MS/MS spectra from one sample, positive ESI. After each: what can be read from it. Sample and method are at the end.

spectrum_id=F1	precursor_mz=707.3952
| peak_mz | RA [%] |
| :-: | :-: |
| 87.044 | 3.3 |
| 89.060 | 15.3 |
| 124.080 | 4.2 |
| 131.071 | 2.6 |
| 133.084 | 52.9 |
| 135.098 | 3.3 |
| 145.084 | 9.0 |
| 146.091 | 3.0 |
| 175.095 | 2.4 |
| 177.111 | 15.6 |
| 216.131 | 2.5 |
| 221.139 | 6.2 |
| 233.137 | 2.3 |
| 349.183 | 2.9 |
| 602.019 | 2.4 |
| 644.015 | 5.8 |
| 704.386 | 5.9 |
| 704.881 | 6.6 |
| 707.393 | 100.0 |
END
Low-mass fragments fit 89.060 C4H9O2+, 87.044 C4H7O2+. No confident formula. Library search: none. RT 256 s.

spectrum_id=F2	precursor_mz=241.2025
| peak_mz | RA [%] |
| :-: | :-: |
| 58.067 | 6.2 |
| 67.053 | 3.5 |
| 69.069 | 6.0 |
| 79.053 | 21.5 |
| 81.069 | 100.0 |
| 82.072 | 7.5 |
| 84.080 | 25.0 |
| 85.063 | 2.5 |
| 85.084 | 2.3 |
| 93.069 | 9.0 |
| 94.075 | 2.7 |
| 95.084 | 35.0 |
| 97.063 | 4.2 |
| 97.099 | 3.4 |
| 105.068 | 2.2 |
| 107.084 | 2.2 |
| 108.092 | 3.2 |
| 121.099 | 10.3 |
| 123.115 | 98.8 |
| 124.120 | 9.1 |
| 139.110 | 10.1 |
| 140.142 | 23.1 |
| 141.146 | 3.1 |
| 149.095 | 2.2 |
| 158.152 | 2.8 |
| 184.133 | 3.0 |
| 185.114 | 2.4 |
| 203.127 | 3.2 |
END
Tentative composition C12H25N4O+. This spectrum alone may not be enough to confirm it. RT 251 s.

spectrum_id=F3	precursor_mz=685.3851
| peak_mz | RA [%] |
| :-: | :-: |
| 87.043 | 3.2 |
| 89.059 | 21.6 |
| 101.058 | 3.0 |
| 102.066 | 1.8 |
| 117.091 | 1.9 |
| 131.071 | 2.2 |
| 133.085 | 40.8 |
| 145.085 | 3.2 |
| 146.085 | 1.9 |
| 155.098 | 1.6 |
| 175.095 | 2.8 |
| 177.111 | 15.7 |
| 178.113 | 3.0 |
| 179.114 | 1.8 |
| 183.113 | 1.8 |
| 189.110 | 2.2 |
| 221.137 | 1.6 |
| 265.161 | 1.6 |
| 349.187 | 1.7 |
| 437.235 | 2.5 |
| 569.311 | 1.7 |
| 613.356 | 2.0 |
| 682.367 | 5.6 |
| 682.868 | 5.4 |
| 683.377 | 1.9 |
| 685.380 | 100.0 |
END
Low-mass fragments fit 131.071 C6H11O3+, 89.059 C4H9O2+. No confident formula. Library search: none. RT 254 s.

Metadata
Source given for the study: Marine Sediment
Instrument: impact
Extract: 50% methanol
Material: marine reef sediment
Method: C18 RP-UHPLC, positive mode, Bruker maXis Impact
Study: SEED Sediment Samples Dec 2018
